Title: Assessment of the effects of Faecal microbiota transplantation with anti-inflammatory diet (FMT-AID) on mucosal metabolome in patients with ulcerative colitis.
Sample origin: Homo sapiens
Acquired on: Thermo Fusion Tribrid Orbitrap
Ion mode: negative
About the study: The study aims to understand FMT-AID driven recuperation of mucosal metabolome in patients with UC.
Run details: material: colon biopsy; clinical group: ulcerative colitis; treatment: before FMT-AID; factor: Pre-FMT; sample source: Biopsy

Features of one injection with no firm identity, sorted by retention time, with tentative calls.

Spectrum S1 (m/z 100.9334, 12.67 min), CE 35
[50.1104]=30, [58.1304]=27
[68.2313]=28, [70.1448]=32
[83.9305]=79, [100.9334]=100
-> Likely inorganic or metal-containing ion. This scan alone may not settle the call.

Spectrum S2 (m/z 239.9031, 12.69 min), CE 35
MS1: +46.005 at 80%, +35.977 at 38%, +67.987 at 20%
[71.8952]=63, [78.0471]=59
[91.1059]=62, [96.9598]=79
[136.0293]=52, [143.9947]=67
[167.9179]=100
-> Likely inorganic or metal-containing ion. This scan alone may not settle the call.

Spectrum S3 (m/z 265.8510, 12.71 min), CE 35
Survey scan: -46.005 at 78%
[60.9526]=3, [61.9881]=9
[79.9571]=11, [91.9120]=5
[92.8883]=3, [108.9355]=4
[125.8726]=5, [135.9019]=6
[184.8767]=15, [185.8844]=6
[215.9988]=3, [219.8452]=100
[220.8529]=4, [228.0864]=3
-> Likely inorganic or metal-containing ion.

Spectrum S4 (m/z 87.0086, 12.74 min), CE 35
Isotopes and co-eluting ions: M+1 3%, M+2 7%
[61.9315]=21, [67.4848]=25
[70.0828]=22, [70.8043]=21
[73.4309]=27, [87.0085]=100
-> The ion is C3H3O3-. Possibly formed in the source. Some main peaks are unassigned, so the spectrum may be mixed.

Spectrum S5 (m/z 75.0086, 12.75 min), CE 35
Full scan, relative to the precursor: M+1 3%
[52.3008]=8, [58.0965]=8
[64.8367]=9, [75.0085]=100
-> The ion is C2H3O3-. This scan alone may not settle the call.

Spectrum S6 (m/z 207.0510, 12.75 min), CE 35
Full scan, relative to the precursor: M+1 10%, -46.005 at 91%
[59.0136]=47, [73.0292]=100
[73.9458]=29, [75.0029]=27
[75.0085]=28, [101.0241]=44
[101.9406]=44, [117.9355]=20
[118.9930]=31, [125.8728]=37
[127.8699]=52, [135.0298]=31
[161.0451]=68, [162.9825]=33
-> The ion is C7H11O7-.

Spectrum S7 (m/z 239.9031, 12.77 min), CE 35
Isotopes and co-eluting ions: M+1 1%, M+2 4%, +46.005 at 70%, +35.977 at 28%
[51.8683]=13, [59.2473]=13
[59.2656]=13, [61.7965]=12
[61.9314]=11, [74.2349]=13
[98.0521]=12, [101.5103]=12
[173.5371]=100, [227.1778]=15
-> Likely inorganic or metal-containing ion. This scan alone may not settle the call.

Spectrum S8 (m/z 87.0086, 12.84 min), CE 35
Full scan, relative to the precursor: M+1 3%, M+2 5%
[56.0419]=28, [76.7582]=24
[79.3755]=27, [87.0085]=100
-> The ion is C3H3O3-. Possibly formed in the source.

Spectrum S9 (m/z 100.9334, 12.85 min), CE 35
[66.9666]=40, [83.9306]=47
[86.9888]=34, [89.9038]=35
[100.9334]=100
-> Likely inorganic or metal-containing ion.

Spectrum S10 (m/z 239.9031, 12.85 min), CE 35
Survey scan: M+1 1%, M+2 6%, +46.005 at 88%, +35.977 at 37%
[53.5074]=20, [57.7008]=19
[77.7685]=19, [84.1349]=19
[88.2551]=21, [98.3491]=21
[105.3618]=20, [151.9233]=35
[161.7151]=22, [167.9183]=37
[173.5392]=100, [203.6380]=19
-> Likely iron adduct ion: FeC3H4O7S-.

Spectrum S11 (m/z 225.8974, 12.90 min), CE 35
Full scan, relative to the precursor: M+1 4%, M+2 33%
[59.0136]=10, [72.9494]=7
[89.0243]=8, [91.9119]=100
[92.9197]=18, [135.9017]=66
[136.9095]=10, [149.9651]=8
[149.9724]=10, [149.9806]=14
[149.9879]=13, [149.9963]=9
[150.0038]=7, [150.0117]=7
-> Likely inorganic or metal-containing ion.

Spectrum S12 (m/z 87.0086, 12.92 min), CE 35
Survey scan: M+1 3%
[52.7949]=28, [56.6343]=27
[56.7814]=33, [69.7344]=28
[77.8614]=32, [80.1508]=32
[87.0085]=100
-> Best ion formula, uncertain: C3H3O3-. Possibly formed in the source. Some main peaks are unassigned, so the spectrum may be mixed.

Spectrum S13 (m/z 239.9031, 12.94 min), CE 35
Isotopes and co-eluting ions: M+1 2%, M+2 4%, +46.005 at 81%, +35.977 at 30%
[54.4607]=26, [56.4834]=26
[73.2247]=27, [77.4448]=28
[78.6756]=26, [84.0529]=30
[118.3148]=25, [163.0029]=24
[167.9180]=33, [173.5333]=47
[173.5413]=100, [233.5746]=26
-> Likely inorganic or metal-containing ion. This scan alone may not settle the call.

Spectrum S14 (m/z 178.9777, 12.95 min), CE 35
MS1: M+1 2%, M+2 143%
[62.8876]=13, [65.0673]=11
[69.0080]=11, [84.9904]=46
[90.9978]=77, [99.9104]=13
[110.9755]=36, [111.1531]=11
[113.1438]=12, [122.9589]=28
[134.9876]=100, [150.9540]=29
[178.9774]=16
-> Likely inorganic or metal-containing ion.

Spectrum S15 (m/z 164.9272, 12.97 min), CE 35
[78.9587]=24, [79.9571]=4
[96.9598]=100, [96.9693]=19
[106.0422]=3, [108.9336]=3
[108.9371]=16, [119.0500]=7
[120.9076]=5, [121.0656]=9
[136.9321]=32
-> Likely inorganic or metal-containing ion. The spectrum may be mixed.

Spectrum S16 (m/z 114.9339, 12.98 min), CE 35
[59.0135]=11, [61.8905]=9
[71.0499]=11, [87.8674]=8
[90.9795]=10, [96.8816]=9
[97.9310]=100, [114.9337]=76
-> Unknown. The spectrum may be mixed.

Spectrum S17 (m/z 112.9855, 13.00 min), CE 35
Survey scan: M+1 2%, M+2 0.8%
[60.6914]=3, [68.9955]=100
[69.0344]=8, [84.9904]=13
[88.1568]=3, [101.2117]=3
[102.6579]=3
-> [M-H]- of C2HF3O2, probably Trifluoroacetic acid, O=C(O)C(F)(F)F.
Ranked candidates for C2HF3O2 [M-H]-: Trifluoroacetic acid, O=C(O)C(F)(F)F: 0.81; not listed: 0.19
Peak formulas, by exact mass: 68.9955: CF3-; 84.9904: CF3O-

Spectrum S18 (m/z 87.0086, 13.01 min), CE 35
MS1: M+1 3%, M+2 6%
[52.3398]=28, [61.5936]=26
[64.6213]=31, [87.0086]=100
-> Best ion formula, uncertain: C3H3O3-. Possibly formed in the source.

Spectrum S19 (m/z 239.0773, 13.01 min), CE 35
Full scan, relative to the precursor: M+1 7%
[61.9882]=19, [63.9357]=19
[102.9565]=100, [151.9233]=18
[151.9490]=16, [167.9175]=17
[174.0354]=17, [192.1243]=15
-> Likely inorganic or metal-containing ion.

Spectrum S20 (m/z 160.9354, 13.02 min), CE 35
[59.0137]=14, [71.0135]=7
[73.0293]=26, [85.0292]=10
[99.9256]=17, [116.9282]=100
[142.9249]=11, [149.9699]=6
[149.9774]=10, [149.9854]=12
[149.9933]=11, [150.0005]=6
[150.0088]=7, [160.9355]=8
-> Likely inorganic or metal-containing ion. The spectrum may be mixed.

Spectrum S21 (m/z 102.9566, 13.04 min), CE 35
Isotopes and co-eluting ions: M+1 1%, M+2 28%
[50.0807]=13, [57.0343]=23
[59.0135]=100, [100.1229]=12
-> Likely inorganic or metal-containing ion. This scan alone may not settle the call.

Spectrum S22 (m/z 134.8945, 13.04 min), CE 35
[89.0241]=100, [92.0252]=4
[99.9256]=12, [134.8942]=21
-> Likely inorganic or metal-containing ion. This scan alone may not settle the call. The spectrum may be mixed.

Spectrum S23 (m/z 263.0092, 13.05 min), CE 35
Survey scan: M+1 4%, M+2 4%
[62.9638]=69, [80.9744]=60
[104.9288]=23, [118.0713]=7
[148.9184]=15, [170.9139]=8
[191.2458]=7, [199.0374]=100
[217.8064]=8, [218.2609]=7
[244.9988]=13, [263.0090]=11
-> Best ion formula, uncertain: C5H13O8P2-.
Peak formulas, by exact mass: 80.9744: H2O3P-; 244.9988: C5H11O7P2-; 263.0090: precursor

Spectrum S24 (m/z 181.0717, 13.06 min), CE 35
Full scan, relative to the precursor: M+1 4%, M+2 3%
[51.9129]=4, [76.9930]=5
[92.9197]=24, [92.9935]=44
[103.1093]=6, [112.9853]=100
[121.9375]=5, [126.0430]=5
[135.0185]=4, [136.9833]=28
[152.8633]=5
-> Best ion formula, uncertain: C6H13O6-. Some main peaks are unassigned, so the spectrum may be mixed.

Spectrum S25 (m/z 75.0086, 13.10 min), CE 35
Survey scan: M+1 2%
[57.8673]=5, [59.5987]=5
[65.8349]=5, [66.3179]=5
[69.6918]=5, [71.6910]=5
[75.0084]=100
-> The ion is C2H3O3-. Possibly formed in the source.

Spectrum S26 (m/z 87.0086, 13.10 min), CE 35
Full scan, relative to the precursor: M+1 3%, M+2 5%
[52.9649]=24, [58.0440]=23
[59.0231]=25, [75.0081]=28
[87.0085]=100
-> Best ion formula, uncertain: C3H3O3-.

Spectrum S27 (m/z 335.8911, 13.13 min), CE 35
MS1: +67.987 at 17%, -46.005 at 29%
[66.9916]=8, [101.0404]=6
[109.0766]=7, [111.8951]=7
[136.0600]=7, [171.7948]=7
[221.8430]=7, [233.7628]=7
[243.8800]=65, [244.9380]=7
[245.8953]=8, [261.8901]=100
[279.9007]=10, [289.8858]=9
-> Likely inorganic or metal-containing ion.

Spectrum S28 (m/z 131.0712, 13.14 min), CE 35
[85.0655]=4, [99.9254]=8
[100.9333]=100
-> Likely inorganic or metal-containing ion. The spectrum may be mixed.

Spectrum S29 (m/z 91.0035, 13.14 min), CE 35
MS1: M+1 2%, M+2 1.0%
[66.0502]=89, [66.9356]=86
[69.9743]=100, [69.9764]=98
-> Likely inorganic or metal-containing ion.
